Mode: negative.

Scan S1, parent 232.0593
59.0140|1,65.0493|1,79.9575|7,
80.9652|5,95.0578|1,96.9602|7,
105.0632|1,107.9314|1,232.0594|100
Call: Reads as inorganic or metal-containing ion. Confidence 0.80.

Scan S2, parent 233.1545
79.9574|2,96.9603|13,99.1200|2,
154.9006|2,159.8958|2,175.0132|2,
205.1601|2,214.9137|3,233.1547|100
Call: Tentative composition C15H21O2-.

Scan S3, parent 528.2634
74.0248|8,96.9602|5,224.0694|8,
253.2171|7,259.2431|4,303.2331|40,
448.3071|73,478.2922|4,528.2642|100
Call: Tentative composition C26H42NO8S-. Confidence 0.51.
Peak formulas, by exact mass: 528.2642 precursor | 448.3071 C26H42NO5- (SO3 lost) | 303.2331 C20H31O2- | 259.2431 C19H31- | 253.2171 C16H29O2- | 224.0694 C11H12O5-• | 96.9602 HO4S- | 74.0248 C2H4NO2-

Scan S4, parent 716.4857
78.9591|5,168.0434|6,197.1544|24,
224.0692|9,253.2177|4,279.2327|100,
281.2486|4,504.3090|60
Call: Tentative composition C38H71NO9P-. Confidence 0.77.
Peak formulas, by exact mass: 504.3090 C25H47NO7P- | 281.2486 C18H33O2- | 279.2327 C18H31O2- | 253.2177 C16H29O2- | 224.0692 C7H15NO5P- | 197.1544 C12H21O2- | 168.0434 C4H11NO4P- | 78.9591 O3P-

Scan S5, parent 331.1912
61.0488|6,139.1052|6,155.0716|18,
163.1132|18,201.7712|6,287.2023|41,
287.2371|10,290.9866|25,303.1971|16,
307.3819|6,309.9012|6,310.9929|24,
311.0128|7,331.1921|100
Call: The ion is C20H27O4-.

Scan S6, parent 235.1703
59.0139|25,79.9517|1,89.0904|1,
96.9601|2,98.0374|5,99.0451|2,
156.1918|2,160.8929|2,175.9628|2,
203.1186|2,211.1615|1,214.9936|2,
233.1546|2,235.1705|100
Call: Likely formula C15H24O2 ([M-H]-, ion C15H23O2-). Confidence 0.88.
Peak formulas, by exact mass: 235.1705 precursor | 99.0451 C5H7O2- | 59.0139 C2H3O2-
Possible structures for C15H24O2 [M-H]- (probability): 3,7-Epoxycaryophyllan-6-One, CC12CCC3C(CC3(C)C)C(C)(CCC1=O)O2 0.10 | other 0.90

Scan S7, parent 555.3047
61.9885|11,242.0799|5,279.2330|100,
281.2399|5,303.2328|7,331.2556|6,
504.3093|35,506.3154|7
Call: Tentative composition C26H50ClNO7P-. Class: Glycerophospholipids. The selected precursor is its M+1 isotope peak. Confidence 0.84.

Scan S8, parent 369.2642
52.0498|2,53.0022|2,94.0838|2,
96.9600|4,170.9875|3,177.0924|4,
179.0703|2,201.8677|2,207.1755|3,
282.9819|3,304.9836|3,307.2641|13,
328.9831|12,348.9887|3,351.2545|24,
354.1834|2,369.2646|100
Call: Likely formula C21H38O5 ([M-H]-, ion C21H37O5-). Confidence 0.72.
Peak formulas, by exact mass: 369.2646 precursor | 351.2545 C21H35O4- (H2O lost) | 307.2641 C20H35O2- (CH2O3 lost) | 207.1755 C14H23O- | 177.0924 C11H13O2-

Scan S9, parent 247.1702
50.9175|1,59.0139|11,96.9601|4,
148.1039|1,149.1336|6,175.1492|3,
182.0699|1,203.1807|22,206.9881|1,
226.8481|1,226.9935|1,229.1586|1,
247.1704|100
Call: Likely formula C16H24O2 ([M-H]-, ion C16H23O2-). Class: Fatty Acyls. Confidence 0.96.
Peak formulas, by exact mass: 247.1704 precursor | 203.1807 C15H23- (CO2 lost) | 175.1492 C13H19- (C3H4O2 lost) | 149.1336 C11H17- (C5H6O2 lost) | 59.0139 C2H3O2-

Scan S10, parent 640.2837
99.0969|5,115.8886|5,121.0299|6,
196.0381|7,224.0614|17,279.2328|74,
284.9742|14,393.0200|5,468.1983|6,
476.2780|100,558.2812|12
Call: Tentatively the lipid LPE 22:5 (C27H46NO7P, [M+CF3COO]-). Another ion of the same compound would help confirm this. Confidence 0.64.
Peak formulas, by exact mass: 279.2328 C18H31O2-

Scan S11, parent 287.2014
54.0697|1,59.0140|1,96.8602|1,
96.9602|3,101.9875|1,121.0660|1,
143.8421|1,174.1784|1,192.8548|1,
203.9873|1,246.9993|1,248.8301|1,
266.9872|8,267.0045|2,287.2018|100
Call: Tentative composition C19H27O2-.

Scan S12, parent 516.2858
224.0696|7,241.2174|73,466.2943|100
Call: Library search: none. Tentative formulas, best first: C22H48NO8P2- 0.64. Assuming C22H48NO8P2-: peaks explained: 241.2174 C15H29O2-, 224.0696 C7H15NO5P-.

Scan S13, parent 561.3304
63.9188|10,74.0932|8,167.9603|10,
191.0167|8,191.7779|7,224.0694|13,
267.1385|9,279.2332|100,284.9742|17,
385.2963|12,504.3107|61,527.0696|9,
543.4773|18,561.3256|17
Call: Tentative composition C27H50N2O8P-. Confidence 0.50.
Peak formulas, by exact mass: 561.3256 precursor | 504.3107 C25H47NO7P- (C2H3NO lost) | 385.2963 C22H41O5- | 279.2332 C18H31O2- | 267.1385 C18H19O2- | 224.0694 C7H15NO5P-
Possible structures for C27H51N2O8P [M-H]- (probability): CCCCCC=CCC=CCCCCCCCC(=O)OCC(COP(=O)(O)OCCN(C)C)OC(=O)NC (in silico) 0.13 | other 0.87

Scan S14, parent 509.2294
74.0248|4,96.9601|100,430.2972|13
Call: Tentative composition C26H35O10-. The selected precursor is its M+2 isotope peak.

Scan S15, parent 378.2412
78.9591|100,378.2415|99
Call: Probably SPBP 18:1;O2, C18H38NO5P, as [M-H]-. Confidence 0.84.
Peak formulas, by exact mass: 378.2415 precursor | 78.9591 O3P-

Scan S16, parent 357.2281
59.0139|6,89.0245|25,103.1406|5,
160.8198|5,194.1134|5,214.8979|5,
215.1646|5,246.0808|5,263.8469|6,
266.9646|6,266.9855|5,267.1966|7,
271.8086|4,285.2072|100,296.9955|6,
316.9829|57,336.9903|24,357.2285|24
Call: Likely formula C19H34O6 ([M-H]-, ion C19H33O6-). Confidence 0.79.
Peak formulas, by exact mass: 357.2285 precursor | 285.2072 C16H29O4- (C3H4O2 lost) | 267.1966 C16H27O3- (C3H6O3 lost) | 215.1646 C12H23O3- | 89.0245 C3H5O3- | 59.0139 C2H3O2-
